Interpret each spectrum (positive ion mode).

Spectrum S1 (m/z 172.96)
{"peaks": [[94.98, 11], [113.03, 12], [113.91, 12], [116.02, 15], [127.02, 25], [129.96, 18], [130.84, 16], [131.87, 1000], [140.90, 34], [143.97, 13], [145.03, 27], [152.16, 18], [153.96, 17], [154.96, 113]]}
Reads as inorganic or metal-containing ion. Confidence 0.65. Retention 16 s.

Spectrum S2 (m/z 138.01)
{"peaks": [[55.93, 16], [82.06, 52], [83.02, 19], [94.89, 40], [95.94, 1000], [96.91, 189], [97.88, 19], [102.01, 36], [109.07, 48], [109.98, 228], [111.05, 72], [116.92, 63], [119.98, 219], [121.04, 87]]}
Reads as inorganic or metal-containing ion. Confidence 0.65. Retention 27 s.

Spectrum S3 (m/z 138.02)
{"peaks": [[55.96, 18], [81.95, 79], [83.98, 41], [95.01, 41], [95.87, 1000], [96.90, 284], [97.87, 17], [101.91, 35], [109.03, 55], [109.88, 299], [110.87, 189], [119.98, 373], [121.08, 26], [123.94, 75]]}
Reads as inorganic or metal-containing ion. Confidence 0.65. Retention 49 s.

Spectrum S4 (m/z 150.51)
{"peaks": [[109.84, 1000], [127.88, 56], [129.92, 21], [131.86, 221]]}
Reads as inorganic or metal-containing ion. Confidence 0.65. Retention 74 s.

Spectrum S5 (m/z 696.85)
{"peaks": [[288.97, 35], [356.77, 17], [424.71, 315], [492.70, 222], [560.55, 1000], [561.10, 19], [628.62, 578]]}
Reads as inorganic or metal-containing ion. Confidence 0.65. Retention 81 s.

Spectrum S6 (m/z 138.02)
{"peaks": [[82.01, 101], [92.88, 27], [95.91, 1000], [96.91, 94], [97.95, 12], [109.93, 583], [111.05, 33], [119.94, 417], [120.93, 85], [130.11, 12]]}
Reads as inorganic or metal-containing ion. Confidence 0.65. Retention 139 s.

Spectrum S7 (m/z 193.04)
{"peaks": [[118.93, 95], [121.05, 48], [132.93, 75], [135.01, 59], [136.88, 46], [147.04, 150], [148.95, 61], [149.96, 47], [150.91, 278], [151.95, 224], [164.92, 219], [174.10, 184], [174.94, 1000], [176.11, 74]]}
Reads as inorganic or metal-containing ion. Confidence 0.65. Retention 761 s.

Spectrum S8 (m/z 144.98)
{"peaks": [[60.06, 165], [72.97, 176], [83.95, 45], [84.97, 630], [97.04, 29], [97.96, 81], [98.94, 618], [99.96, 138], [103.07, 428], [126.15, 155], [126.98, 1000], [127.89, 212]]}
Reads as inorganic or metal-containing ion. Confidence 0.65. Retention 1556 s.

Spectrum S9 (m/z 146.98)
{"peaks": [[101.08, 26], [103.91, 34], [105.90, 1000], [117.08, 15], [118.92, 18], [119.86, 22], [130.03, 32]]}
Reads as inorganic or metal-containing ion. Confidence 0.65. Retention 1565 s.

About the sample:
Sample origin: Spheciospongia vesparium
Acquired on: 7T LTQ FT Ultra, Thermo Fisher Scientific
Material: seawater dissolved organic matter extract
Setting: near-shore hard bottom reef
Treatment: exhalent seawater
Method: reverse phase LC, positive ESI, FT-ICR
Data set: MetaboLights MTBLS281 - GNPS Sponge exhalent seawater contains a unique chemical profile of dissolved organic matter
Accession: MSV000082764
